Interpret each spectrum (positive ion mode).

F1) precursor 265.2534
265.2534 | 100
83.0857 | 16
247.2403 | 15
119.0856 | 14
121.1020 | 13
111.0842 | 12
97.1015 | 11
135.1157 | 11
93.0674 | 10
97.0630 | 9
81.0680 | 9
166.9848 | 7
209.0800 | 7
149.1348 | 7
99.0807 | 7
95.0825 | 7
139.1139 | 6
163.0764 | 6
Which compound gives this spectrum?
Likely formula C18H32O ([M+H]+, ion C18H33O+). It comes off at 586 s.

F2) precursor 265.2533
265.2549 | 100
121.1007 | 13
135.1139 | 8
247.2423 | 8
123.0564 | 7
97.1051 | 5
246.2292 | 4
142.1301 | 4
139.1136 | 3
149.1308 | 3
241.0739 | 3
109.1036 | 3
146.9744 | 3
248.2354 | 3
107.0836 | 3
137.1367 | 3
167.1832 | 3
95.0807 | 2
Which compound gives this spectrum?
Losses from the precursor: H2O to 247.2423. Low-mass fragments fit 121.1007 C9H13+. No confident formula. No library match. It comes off at 587 s.

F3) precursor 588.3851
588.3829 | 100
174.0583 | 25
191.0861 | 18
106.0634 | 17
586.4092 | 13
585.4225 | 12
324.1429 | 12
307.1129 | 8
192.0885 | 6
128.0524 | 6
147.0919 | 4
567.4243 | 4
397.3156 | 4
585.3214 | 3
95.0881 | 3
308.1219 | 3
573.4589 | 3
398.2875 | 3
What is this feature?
Low-mass fragments fit 147.0919 C9H11N2+. No confident formula. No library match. It comes off at 588 s.

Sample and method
Organism: Mus musculus
Mass spectrometer: maXis
Preparation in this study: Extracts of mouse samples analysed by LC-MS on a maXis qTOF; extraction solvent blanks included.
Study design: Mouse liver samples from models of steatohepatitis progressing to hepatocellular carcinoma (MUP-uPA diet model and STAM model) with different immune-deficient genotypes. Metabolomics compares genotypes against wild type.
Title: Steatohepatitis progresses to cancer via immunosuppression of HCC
Tags: HCC, NAFLD, NASH
